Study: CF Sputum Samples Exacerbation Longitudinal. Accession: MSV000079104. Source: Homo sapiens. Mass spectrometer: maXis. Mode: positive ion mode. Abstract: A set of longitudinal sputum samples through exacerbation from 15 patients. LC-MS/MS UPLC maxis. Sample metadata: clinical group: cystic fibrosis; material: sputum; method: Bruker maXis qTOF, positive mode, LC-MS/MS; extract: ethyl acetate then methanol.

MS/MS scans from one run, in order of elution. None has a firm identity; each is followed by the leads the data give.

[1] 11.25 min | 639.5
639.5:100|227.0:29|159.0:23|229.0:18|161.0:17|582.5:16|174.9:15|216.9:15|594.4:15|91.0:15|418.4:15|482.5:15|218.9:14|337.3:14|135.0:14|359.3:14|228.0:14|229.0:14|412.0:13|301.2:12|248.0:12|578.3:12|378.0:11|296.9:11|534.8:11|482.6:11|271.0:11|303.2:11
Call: Reads as inorganic or metal-containing ion.

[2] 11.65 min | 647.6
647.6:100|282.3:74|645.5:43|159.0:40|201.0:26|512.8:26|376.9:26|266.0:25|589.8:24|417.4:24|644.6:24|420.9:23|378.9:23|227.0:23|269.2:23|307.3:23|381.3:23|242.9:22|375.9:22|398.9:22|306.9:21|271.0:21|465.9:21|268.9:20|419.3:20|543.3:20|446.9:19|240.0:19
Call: Reads as inorganic or metal-containing ion.

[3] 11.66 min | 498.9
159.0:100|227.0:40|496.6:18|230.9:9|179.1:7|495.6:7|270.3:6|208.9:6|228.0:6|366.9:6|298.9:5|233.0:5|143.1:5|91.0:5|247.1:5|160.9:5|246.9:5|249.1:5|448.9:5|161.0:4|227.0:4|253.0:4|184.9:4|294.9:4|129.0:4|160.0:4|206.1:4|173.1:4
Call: Reads as inorganic or metal-containing ion.

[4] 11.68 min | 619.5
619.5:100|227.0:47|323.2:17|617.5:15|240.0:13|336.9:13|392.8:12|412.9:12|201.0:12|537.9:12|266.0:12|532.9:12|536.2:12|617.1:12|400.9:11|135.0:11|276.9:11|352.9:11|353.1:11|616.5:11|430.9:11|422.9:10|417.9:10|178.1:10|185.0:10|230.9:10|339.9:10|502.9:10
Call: Reads as inorganic or metal-containing ion.

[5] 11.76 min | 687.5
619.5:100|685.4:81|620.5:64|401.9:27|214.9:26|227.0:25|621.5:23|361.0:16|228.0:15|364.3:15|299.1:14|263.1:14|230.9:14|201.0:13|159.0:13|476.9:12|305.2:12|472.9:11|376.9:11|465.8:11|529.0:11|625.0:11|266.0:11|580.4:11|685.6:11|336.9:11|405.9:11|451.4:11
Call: Reads as inorganic or metal-containing ion.

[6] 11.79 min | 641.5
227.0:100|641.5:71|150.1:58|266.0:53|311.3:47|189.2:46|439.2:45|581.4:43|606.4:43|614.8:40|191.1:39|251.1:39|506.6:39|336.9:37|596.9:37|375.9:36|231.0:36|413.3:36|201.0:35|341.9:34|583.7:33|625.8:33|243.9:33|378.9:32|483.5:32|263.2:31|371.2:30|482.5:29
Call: Reads as inorganic or metal-containing ion.

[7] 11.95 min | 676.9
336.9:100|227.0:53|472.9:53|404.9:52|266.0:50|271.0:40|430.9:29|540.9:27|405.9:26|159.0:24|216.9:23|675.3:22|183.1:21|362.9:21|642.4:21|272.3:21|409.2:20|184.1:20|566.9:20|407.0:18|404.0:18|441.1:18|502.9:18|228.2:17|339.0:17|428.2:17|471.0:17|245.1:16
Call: Reads as inorganic or metal-containing ion.

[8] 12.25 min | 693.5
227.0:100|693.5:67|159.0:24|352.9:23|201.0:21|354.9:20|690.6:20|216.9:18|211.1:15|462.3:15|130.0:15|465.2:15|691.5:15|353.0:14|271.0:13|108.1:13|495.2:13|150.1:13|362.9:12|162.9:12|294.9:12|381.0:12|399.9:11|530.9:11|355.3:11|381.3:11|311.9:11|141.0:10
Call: Reads as inorganic or metal-containing ion.

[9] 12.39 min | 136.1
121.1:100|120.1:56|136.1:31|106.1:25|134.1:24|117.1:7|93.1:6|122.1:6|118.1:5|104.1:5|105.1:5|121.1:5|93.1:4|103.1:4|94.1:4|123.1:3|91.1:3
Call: Ion formula probably C9H14N+. A better scan would help confirm this.

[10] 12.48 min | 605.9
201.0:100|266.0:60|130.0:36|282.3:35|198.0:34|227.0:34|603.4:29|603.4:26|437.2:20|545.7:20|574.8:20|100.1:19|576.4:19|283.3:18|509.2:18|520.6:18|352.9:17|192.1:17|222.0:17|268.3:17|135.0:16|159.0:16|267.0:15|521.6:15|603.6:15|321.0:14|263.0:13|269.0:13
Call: Reads as inorganic or metal-containing ion.

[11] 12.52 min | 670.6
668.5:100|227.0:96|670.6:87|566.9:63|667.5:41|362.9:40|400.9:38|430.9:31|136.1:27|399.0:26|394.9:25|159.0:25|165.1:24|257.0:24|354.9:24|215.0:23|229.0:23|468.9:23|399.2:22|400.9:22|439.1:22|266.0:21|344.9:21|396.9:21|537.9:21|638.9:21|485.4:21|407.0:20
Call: Reads as inorganic or metal-containing ion.

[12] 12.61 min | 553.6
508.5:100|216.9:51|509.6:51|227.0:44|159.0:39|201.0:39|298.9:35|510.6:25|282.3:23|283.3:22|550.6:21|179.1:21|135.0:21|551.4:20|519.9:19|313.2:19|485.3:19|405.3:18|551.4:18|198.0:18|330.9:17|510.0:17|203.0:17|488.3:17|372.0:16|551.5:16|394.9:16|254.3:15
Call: Reads as inorganic or metal-containing ion.

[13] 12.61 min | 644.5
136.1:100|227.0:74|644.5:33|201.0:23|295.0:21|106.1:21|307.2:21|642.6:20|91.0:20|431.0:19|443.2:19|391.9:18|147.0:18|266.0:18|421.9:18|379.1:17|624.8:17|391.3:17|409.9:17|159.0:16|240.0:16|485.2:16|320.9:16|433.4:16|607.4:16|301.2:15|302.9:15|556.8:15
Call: Reads as inorganic or metal-containing ion.

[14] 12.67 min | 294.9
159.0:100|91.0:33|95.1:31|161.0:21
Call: Reads as inorganic or metal-containing ion.

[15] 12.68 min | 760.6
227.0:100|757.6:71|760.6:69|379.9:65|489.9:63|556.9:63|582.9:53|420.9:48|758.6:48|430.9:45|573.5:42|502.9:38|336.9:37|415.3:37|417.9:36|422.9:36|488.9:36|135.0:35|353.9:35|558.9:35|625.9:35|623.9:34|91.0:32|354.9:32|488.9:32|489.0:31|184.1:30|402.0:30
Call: Ion formula probably C42H83NO8P+.

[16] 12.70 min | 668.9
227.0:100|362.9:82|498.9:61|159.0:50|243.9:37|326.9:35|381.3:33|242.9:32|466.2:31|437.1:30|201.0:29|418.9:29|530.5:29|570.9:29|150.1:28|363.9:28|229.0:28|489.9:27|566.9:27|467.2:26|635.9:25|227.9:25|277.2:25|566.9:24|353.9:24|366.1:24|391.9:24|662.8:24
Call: Reads as inorganic or metal-containing ion.

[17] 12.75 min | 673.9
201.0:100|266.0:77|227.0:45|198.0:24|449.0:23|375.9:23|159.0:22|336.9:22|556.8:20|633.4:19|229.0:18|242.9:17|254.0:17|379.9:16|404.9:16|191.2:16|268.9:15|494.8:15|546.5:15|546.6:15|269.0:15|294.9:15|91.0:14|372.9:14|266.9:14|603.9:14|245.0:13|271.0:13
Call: Reads as inorganic or metal-containing ion.

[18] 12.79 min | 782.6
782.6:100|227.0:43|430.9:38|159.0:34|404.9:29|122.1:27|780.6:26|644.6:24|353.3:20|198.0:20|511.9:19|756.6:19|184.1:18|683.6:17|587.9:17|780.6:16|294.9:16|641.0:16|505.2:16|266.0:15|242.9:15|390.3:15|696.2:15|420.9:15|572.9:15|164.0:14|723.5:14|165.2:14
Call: Ion formula probably C42H82NNaO8P+. Another ion of the same compound would help confirm this.

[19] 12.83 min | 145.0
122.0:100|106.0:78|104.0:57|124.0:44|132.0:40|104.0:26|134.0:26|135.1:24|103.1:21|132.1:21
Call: Reads as inorganic or metal-containing ion.
